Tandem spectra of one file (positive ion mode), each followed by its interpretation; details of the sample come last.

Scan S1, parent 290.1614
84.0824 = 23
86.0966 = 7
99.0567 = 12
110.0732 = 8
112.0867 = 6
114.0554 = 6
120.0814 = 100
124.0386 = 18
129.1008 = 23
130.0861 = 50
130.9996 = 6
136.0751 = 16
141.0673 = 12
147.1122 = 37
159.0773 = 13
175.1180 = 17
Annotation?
Small ions: 114.0554 C5H8NO2+, 86.0966 C5H12N+. RT 125 s.

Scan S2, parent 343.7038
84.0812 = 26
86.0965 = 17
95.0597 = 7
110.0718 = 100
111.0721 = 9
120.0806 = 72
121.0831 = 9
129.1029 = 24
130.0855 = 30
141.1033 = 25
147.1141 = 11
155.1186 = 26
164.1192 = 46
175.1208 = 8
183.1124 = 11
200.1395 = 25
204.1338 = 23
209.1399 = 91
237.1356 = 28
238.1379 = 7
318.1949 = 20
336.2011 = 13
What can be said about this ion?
Small ions: 141.1033 C7H13N2O+, 95.0597 C5H7N2+, 86.0965 C5H12N+, 84.0812 C5H10N+. Commonly read as 86.0965 (leucine or isoleucine immonium), 84.0812 (lysine or pipecolate immonium), though other structures fit. RT 131 s.

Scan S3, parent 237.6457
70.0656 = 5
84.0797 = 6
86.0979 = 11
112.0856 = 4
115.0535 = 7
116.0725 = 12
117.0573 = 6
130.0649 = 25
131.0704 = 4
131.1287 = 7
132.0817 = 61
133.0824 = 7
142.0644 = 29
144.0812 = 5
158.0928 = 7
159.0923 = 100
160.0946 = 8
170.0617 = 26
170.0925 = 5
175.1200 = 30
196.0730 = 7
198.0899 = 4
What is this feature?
Unknown. RT 135 s.

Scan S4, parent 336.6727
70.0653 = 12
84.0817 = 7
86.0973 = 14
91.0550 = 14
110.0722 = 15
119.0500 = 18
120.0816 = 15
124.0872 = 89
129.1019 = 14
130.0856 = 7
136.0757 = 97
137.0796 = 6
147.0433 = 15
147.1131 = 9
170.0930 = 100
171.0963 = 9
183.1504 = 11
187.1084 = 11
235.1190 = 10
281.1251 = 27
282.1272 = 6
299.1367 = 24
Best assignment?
Small ions: 91.0550 C7H7+, 86.0973 C5H12N+, 84.0817 C5H10N+, 70.0653 C4H8N+. RT 137 s.

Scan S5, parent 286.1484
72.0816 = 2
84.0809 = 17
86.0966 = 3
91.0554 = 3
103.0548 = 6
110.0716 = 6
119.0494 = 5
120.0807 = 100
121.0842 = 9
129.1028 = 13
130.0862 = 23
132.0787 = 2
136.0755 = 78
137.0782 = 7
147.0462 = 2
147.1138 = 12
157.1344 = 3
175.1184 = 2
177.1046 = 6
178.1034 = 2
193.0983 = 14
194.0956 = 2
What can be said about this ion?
Small ions: 84.0809 C5H10N+. Commonly read as 84.0809 (lysine or pipecolate immonium), though other structures fit. Candidate ion formulas, none certain: C10H24NO8+ 0.21; C14H24NO3S+ 0.13. RT 138 s.

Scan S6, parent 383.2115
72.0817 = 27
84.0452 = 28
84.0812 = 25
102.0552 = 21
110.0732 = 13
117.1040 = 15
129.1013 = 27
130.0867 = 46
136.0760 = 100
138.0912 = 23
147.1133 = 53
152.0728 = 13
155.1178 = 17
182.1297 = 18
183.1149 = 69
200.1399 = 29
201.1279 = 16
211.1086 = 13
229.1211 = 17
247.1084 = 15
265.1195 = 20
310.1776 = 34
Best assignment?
Small ions: 130.0867 C6H12NO2+, 102.0552 C4H8NO2+, 84.0812 C5H10N+, 84.0452 C4H6NO+, 72.0817 C4H10N+. Commonly read as 84.0812 (lysine or pipecolate immonium), 84.0452 (glutamate or glutamine fragment), though other structures fit. RT 140 s.

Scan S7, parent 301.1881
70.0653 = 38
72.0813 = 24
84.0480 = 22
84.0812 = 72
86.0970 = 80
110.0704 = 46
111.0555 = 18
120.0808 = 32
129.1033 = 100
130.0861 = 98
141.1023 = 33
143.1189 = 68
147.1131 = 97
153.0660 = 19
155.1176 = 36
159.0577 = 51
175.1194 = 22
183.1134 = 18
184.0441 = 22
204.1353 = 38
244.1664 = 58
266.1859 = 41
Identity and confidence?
Small ions: 143.1189 C7H15N2O+, 111.0555 C5H7N2O+, 86.0970 C5H12N+, 84.0812 C5H10N+, 72.0813 C4H10N+, 70.0653 C4H8N+. Commonly read as 86.0970 (leucine or isoleucine immonium), 84.0812 (lysine or pipecolate immonium), 70.0653 (proline immonium), though other structures fit. RT 145 s.

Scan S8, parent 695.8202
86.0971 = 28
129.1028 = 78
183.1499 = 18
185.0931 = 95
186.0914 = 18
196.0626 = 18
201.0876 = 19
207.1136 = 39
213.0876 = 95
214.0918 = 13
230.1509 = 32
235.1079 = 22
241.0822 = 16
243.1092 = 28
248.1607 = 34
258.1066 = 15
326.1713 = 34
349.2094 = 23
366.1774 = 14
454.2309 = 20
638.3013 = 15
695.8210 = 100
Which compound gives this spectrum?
Small ions: 86.0971 C5H12N+. Commonly read as 86.0971 (leucine or isoleucine immonium), though other structures fit. RT 147 s.

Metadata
Organism: Mus musculus
Mass spectrometer: impact
Study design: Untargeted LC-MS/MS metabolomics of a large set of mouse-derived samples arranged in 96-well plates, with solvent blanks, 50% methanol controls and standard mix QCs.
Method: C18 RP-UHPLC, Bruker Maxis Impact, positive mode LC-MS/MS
